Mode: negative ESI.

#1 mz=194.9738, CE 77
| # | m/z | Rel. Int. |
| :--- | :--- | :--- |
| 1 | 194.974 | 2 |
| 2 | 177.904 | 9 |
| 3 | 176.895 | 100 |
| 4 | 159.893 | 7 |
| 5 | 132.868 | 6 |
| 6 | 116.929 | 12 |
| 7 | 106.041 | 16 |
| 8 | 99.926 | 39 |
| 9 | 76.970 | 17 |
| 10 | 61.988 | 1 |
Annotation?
Likely inorganic or metal-containing ion. The spectrum may be mixed. Observed at 1160 s.

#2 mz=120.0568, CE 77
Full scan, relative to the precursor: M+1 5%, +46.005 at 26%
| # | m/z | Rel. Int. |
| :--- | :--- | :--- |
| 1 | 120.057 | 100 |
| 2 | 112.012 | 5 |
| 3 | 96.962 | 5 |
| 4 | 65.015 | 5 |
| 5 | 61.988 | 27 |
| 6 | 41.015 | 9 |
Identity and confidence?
Composition C6H6N3-; not identified further. This scan alone may not settle the call. Observed at 1158 s.

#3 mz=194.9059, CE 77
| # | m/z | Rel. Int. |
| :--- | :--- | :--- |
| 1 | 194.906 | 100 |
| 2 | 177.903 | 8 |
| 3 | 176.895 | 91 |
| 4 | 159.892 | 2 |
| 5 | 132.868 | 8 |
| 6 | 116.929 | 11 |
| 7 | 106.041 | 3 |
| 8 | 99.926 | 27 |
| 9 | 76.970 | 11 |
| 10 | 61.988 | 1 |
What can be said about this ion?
Likely inorganic or metal-containing ion. Observed at 1156 s.

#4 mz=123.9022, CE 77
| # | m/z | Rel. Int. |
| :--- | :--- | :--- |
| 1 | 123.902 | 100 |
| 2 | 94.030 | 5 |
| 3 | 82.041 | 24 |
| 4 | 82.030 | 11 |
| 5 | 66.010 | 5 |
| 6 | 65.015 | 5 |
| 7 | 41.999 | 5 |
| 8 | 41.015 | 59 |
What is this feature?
Not annotated. The spectrum may be mixed. Observed at 1156 s.

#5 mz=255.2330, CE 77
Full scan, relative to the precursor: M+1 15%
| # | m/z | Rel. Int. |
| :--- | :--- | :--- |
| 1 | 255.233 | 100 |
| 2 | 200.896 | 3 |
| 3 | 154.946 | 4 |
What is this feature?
Composition C16H31O2-; not identified further. This scan alone may not settle the call. Observed at 1160 s.

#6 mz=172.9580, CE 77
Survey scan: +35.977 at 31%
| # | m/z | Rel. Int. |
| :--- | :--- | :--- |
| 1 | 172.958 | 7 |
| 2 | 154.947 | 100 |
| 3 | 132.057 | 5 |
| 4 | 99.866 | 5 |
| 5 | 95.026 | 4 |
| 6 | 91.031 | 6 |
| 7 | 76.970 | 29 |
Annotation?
Ion formula probably C2H5O5S2-. This scan alone may not settle the call. Observed at 1160 s.
Annotated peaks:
- 76.970: CHO2S- loss of CH4O3S
- 154.947: C2H3O4S2- loss of H2O
- 172.958: C2H5O5S2- (precursor)

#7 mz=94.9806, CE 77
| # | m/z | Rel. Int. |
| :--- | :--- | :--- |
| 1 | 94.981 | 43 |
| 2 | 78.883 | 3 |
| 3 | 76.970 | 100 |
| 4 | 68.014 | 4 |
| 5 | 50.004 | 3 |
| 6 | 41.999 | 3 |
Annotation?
Composition CH3O3S-; not identified further. This scan alone may not settle the call. Observed at 1157 s.
Chance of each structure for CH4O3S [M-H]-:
- C=S(=O)(O)O 0.07
- Methanesulfonic acid, CS(=O)(=O)O 0.06
- hydroxymethanesulfinic acid, O=S(O)CO 0.03
- something else 0.84
Annotated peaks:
- 76.970: CHO2S- loss of H2O
- 94.981: CH3O3S- (precursor)

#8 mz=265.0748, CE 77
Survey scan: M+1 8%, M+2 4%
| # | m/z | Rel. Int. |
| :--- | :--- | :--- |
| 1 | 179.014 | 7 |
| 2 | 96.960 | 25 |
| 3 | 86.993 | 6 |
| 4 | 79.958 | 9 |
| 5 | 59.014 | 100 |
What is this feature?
Ion formula probably C10H17O6S-. This scan alone may not settle the call. Observed at 1154 s.
Annotated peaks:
- 59.014: C2H3O2-
- 96.960: HO4S- loss of C10H16O2

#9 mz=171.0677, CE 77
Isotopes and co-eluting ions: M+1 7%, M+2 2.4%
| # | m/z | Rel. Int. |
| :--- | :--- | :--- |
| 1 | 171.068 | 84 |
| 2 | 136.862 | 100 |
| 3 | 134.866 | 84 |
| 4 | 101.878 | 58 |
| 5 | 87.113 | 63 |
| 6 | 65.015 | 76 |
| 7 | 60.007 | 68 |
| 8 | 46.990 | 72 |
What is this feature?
Composition C9H7N4-; not identified further. This scan alone may not settle the call. Much of the strong signal is not assigned to this ion. Observed at 1154 s.

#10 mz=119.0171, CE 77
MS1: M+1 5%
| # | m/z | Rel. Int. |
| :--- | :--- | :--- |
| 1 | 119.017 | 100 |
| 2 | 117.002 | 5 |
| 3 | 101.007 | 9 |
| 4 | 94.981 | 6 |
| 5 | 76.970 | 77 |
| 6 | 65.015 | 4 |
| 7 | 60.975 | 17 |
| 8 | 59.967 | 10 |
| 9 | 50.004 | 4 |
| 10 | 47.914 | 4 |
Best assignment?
Ion formula probably C4H7O2S-. Class: Sulfonyls. Observed at 1161 s.
Annotated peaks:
- 60.975: CHOS- loss of C3H6O
- 76.970: CHO2S- loss of C3H6
- 101.007: C4H5OS- loss of H2O
- 119.017: C4H7O2S- (precursor)

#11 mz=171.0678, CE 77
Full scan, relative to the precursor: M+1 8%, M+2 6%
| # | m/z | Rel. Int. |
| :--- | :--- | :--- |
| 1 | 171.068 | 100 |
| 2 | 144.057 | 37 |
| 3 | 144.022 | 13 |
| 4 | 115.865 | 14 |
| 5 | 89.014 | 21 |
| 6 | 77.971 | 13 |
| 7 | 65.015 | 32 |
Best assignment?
C9H7N4-; most likely C9H8N4 as [M-H]-. No structure assigned. Observed at 1161 s.
Chance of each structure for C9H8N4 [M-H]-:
- 2-ethylpropane-1,1,3,3-tetracarbonitrile, CCC(C(C#N)C#N)C(C#N)C#N 0.14
- 2-amino-4,6-dimethylpyridine-3,5-dicarbonitrile, Cc1nc(N)c(C#N)c(C)c1C#N 0.12
- 2,2-dimethylpropane-1,1,3,3-tetracarbonitrile, CC(C)(C(C#N)C#N)C(C#N)C#N 0.06
- CCCC(C#N)(C#N)C(C#N)C#N (in silico) 0.04
- something else 0.64
Annotated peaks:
- 65.015: C3HN2- loss of C6H6N2
- 144.057: C8H6N3- loss of HCN
- 171.068: C9H7N4- (precursor)

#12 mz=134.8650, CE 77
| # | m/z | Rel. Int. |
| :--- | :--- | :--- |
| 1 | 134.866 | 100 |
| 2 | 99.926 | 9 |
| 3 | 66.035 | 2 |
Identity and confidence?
Likely inorganic or metal-containing ion. This scan alone may not settle the call. The spectrum may be mixed. Observed at 1158 s.

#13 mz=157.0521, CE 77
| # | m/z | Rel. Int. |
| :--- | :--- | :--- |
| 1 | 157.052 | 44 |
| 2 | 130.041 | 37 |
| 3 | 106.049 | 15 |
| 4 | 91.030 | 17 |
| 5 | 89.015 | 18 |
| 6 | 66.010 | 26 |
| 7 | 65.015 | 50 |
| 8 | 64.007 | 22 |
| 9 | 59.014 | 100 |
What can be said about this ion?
Ion formula probably C8H5N4-. The spectrum may be mixed. Observed at 1159 s.
Chance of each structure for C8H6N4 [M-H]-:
- butane-1,1,4,4-tetracarbonitrile, N#CC(C#N)CCC(C#N)C#N 0.09
- 1H-benzimidazol-2-ylcyanamide, N#CNc1nc2ccccc2[nH]1 0.07
- 5,6-dimethylpyrazine-2,3-dicarbonitrile, Cc1nc(C#N)c(C#N)nc1C 0.06
- 2,2'-Bipyrimidine, c1cnc(-c2ncccn2)nc1 0.04
- quinoxaline-2,3-diimine, N=C1N=c2ccccc2=NC1=N 0.03
- something else 0.71
Annotated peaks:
- 64.007: C3N2-•
- 65.015: C3HN2- loss of C5H4N2
- 91.030: C5H3N2- loss of C3H2N2
- 130.041: C7H4N3- loss of HCN
- 157.052: C8H5N4- (precursor)

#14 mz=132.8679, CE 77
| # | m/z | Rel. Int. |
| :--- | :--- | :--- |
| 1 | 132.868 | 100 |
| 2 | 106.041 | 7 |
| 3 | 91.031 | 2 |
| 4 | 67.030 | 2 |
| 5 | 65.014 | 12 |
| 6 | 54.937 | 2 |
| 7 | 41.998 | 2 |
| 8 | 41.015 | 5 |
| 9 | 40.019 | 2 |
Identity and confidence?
No annotation. Observed at 1161 s.

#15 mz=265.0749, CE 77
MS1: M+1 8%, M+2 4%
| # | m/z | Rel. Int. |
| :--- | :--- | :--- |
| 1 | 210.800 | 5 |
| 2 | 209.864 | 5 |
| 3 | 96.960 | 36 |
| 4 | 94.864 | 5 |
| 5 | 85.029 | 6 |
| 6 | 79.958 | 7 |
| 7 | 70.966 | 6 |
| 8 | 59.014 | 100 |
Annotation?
Composition C10H17O6S-; not identified further. This scan alone may not settle the call. Observed at 1160 s.
Annotated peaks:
- 59.014: C2H3O2-
- 85.029: C4H5O2- loss of C6H12O4S
- 96.960: HO4S- loss of C10H16O2

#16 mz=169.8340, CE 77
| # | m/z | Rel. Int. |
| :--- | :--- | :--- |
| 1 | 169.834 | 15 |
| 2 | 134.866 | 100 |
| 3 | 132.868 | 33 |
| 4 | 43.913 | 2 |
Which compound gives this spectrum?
Likely inorganic or metal-containing ion. This scan alone may not settle the call. Observed at 1156 s.

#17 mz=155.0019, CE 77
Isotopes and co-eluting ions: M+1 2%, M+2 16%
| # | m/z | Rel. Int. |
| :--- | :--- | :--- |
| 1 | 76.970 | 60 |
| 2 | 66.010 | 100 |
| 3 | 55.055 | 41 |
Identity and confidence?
Ion formula probably C3H7O5S-. This scan alone may not settle the call. Observed at 1159 s.

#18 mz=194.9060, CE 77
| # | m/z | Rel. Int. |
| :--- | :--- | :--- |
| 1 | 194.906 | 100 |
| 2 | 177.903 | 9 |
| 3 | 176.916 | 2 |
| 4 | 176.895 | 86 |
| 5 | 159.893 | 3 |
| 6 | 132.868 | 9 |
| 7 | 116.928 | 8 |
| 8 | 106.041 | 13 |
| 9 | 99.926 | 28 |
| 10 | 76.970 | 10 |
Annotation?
Likely inorganic or metal-containing ion. Observed at 1159 s.

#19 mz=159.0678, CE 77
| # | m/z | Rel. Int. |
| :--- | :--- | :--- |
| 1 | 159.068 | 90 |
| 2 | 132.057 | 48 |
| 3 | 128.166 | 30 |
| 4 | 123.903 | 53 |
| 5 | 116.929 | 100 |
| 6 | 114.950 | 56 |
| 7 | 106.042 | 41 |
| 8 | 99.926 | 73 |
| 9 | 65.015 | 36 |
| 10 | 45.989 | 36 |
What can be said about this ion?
Ion formula probably C8H7N4-. This scan alone may not settle the call. Much of the strong signal is not assigned to this ion. The spectrum may be mixed. Observed at 1156 s.

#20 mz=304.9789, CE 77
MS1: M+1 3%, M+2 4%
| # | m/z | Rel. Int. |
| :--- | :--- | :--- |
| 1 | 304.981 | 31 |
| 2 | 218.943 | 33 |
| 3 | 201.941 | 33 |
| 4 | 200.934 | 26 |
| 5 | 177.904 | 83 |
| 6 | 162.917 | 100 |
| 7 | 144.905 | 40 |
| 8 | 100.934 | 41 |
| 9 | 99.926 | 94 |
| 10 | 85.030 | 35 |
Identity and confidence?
Likely inorganic or metal-containing ion. Observed at 1154 s.

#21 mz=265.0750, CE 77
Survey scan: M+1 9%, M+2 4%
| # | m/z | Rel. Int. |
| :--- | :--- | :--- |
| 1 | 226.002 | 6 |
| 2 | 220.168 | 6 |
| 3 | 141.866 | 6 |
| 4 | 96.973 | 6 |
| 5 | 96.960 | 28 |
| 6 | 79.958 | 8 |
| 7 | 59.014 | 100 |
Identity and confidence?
Ion formula probably C10H17O6S-. This scan alone may not settle the call. Observed at 1157 s.
Annotated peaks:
- 59.014: C2H3O2-
- 96.960: HO4S- loss of C10H16O2

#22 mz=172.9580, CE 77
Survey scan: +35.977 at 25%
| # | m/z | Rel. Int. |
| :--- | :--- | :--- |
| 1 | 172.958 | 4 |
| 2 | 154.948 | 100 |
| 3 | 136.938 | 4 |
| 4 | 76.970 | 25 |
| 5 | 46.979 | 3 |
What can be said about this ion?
Ion formula probably C2H5O5S2-. This scan alone may not settle the call. Observed at 1156 s.
Annotated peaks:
- 76.970: CHO2S- loss of CH4O3S
- 154.948: C2H3O4S2- loss of H2O
- 172.958: C2H5O5S2- (precursor)

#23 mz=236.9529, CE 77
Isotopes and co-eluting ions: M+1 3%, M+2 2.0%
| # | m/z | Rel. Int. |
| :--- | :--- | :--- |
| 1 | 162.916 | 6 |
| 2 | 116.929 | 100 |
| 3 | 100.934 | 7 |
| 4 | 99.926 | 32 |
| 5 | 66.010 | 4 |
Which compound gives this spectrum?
Likely inorganic or metal-containing ion. This scan alone may not settle the call. Observed at 1157 s.

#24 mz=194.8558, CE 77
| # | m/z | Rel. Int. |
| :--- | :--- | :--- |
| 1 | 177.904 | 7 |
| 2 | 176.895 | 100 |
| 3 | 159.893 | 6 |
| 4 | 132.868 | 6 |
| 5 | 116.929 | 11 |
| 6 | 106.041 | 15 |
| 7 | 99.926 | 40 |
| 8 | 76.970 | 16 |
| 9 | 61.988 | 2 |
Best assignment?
Likely inorganic or metal-containing ion. The spectrum may be mixed. Observed at 1158 s.

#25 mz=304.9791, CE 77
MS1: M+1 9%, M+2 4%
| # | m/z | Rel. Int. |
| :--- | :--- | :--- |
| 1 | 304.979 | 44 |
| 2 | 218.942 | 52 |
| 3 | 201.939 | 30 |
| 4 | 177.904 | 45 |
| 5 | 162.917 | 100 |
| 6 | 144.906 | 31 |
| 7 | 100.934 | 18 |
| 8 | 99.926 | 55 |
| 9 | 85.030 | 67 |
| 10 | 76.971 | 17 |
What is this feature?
Likely inorganic or metal-containing ion. Observed at 1158 s.

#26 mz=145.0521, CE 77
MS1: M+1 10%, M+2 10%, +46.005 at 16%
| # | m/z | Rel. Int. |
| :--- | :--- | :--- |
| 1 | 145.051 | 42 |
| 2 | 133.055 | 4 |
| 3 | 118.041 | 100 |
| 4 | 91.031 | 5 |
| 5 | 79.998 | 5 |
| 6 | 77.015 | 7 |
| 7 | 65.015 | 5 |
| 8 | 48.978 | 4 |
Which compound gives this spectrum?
C7H5N4-; most likely C7H6N4 as [M-H]-. No structure assigned. This scan alone may not settle the call. Observed at 1158 s.
Annotated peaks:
- 65.015: C3HN2- loss of C4H4N2
- 77.015: C4HN2- loss of C3H4N2
- 91.031: C5H3N2- loss of C2H2N2
- 118.041: C6H4N3- loss of HCN
- 145.051: C7H5N4- (precursor)

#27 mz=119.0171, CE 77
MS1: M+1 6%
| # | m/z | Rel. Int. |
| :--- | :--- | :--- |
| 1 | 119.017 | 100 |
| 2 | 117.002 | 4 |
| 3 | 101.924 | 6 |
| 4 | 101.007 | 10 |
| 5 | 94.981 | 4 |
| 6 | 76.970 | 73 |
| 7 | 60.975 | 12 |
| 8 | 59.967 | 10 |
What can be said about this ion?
Ion formula probably C4H7O2S-. Observed at 1158 s.
Annotated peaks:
- 60.975: CHOS- loss of C3H6O
- 76.970: CHO2S- loss of C3H6
- 101.007: C4H5OS- loss of H2O
- 119.017: C4H7O2S- (precursor)

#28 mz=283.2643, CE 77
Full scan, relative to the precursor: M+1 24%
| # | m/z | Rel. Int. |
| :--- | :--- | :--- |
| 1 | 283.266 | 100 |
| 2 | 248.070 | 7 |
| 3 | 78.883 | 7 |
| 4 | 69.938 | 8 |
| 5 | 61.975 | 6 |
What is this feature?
Composition C18H35O2-; not identified further. Observed at 1159 s.

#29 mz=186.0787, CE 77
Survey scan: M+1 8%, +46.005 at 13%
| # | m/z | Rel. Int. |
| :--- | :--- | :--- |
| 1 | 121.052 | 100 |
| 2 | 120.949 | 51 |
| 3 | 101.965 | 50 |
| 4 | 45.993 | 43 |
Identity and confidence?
Ion formula probably C9H8N5-. Much of the strong signal is not assigned to this ion. Observed at 1160 s.

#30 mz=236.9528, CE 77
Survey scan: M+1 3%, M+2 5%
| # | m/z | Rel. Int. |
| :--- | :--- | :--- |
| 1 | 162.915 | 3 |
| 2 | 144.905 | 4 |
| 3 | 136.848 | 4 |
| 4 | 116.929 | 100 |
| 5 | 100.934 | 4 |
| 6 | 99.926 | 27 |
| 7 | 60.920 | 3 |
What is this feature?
Likely inorganic or metal-containing ion. This scan alone may not settle the call. Observed at 1161 s.

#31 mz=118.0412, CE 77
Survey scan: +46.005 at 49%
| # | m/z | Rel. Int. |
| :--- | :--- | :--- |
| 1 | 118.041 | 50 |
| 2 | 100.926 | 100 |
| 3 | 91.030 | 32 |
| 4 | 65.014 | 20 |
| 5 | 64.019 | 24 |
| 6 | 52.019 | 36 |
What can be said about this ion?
C6H4N3-; most likely C6H5N3 as [M-H]-. No structure assigned. Observed at 1159 s.
Chance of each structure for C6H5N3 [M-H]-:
- 1H-imidazo[4,5-b]pyridine, c1cnc2nc[nH]c2c1 0.14
- something else 0.86
Annotated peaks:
- 52.019: C3H2N- loss of C3H2N2
- 64.019: C4H2N- loss of C2H2N2
- 65.014: C3HN2- loss of C3H3N
- 91.030: C5H3N2- loss of HCN
- 118.041: C6H4N3- (precursor)

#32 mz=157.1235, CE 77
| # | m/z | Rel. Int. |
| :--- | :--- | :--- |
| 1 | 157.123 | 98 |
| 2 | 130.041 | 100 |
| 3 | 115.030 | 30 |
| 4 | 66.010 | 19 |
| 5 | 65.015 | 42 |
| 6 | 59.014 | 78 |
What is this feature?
C9H17O2-; most likely C9H18O2 as [M-H]-. No structure assigned. The spectrum may be mixed. Observed at 1158 s.

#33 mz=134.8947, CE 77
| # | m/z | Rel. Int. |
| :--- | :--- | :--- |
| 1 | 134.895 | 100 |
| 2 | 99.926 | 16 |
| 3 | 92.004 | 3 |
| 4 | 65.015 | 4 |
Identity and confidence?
Likely inorganic or metal-containing ion. This scan alone may not settle the call. The spectrum may be mixed. Observed at 1155 s.

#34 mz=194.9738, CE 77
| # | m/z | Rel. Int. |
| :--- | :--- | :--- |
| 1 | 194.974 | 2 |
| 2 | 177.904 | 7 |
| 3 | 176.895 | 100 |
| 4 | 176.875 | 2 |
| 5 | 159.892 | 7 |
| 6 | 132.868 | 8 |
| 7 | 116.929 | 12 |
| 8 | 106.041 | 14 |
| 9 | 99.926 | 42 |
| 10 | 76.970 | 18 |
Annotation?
Likely inorganic or metal-containing ion. The spectrum may be mixed. Observed at 1155 s.

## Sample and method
Organism: Escherichia coli
Mass spectrometer: Thermo Orbitrap Exploris 240
This injection: strain: clinical isolate; time: 4 h; treatment: untreated growth control; material: bacterial cell pellet
Title: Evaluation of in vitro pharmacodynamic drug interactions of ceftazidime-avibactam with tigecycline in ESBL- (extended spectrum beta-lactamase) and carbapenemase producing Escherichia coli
